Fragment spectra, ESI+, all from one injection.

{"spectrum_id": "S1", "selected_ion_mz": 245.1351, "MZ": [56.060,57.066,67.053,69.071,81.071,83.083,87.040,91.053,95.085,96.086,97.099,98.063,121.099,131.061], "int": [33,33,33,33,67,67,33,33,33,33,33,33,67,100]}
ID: Tentative composition C10H22NaO5+. This ion alone may not settle the call. RT 0.8 min.

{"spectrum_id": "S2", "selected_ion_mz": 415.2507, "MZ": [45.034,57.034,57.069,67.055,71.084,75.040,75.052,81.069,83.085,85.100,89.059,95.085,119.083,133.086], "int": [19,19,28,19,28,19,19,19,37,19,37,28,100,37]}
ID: By mass alone: 95.085 C7H11+, 89.059 C4H9O2+, 85.100 C6H13+, 83.085 C6H11+, 67.055 C5H7+, 57.069 C4H9+, 57.034 C3H5O+, 45.034 C2H5O+. The spectrum may be mixed. RT 0.8 min.

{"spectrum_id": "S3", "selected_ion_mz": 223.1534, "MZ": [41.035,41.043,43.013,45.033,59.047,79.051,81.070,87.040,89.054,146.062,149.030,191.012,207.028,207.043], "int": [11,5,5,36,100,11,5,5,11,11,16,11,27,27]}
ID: C10H23O5+; most likely C10H22O5 as [M+H]+. No structure assigned. Some main peaks are unassigned, so the spectrum may be mixed. RT 0.8 min.

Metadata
Species: Homo sapiens
Instrument: ABI Sciex 6600 TripleTOF
Study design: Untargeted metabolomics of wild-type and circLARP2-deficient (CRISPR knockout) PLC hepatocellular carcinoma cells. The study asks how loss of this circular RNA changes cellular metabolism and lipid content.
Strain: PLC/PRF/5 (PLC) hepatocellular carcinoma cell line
Material: Cultured cells
Genotype: circLARP2 knockout
This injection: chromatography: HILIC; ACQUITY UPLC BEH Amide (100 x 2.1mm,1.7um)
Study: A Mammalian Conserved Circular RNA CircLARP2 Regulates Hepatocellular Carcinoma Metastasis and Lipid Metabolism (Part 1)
